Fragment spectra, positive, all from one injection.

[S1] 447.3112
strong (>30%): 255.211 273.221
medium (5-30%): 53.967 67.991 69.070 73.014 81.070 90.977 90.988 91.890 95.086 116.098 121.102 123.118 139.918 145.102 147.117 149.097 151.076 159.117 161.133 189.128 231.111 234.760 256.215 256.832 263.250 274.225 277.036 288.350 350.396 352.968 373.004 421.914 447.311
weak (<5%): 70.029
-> Fragments: 273.221 C19H29O+, 255.211 C19H27+, 189.128 C13H17O+, 161.133 C12H17+, 151.076 C9H11O2+, 147.117 C11H15+. Ion C27H43O5+, likely [M+H]+ of C27H42O5; structure open. Retention time: 5.6 min.
Structure candidates for C27H42O5 [M+H]+, most likely first: CC1COC2(OC3CC4C5CCC6CC(O)CCC6(C)C5CCC4(C)C3C2C)C(O)C1=O: 10%; CC1C2C(CC3C4CCC5CC(O)CCC5(C)C4CCC32C)OC12CCC(C(=O)O)CO2 (in silico): 7%; none of these: 83%

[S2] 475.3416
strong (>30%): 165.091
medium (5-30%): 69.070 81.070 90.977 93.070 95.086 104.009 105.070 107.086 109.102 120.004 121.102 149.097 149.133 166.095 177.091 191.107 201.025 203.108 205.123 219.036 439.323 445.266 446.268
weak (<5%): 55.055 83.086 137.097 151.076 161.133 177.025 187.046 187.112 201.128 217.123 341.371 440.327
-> Fragments: 439.323 C29H43O3+, 205.123 C13H17O2+, 203.108 C13H15O2+, 165.091 C10H13O2+, 109.102 C8H13+, 95.086 C7H11+. Ion C29H47O5+, likely [M+H]+ of C29H46O5; structure open. Class: Prenol lipids. Retention time: 5.4 min.

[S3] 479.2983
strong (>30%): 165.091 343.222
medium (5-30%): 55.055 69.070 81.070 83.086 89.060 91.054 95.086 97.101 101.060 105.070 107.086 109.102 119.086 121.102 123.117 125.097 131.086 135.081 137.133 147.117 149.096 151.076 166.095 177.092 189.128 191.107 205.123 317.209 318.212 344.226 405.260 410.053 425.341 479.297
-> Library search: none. No confident formula. By mass alone: 151.076 C9H11O2+, 149.096 C10H13O+, 135.081 C9H11O+, 109.102 C8H13+, 97.101 C7H13+, 95.086 C7H11+, 81.070 C6H9+, 69.070 C5H9+. Retention time: 5.6 min.

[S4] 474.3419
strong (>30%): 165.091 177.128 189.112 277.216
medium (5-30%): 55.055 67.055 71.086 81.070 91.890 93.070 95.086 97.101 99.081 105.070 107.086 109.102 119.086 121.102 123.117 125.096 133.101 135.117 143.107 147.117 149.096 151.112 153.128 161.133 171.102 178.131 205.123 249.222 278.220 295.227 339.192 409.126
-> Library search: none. No confident formula. By mass alone: 171.102 C9H15O3+, 151.112 C10H15O+, 125.096 C8H13O+, 109.102 C8H13+, 107.086 C8H11+, 97.101 C7H13+, 93.070 C7H9+, 81.070 C6H9+. Retention time: 5.6 min.

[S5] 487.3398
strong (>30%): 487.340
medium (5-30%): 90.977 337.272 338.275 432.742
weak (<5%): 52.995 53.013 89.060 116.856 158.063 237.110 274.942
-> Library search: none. No confident formula. By mass alone: 89.060 C4H9O2+, 53.013 C2HN2+. Retention time: 5.4 min.

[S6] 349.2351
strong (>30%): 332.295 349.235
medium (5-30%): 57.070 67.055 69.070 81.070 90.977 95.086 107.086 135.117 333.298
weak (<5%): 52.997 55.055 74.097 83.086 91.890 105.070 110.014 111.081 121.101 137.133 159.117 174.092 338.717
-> Ion formula probably C19H34NaO4+. This ion alone may not settle the call. Retention time: 5.7 min.

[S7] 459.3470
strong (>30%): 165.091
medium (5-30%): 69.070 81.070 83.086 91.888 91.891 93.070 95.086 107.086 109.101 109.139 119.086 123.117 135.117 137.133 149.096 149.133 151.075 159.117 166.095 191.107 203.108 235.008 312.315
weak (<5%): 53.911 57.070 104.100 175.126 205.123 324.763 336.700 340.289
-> Assigned ions: 165.091 C10H13O2+, 119.086 C9H11+, 109.101 C8H13+, 95.086 C7H11+. Ion C29H47O4+, likely [M+H]+ of C29H46O4; structure open. Class: Prenol lipids. Retention time: 5.8 min.
Structure candidates for C29H46O4 [M+H]+, most likely first: CC(=CCCC(C)CCCC(C)CCCC1(C)CCc2c(C)c(O)c(C)c(C)c2O1)C(=O)O (in silico): 9%; Cc1c(C)c2c(c(C=O)c1O)CCC(C)(C(=O)CCC(C)CCCC(C)CCCC(C)C)O2: 7%; Cc1c(C)c2c(c(C)c1OCCCCC(=O)O)CCC(C)(C=CCC(C)CCCC(C)C)O2: 4%; none of these: 80%

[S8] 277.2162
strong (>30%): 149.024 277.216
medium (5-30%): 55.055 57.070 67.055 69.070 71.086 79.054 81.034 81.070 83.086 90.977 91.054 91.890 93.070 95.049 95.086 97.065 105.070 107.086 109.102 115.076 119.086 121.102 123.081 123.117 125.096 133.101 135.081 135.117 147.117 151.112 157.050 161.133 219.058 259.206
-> Main product ions: 95.086 C7H11+, 93.070 C7H9+, 81.070 C6H9+, 57.070 C4H9+. The ion is C18H29O2+. Retention time: 5.7 min.

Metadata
Organism: Homo sapiens
Instrument: Q Exactive
Preparation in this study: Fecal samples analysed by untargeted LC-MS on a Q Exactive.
Clinical group: inflammatory bowel disease
Material: feces
Title: IBD Stool Samples Metabolomics
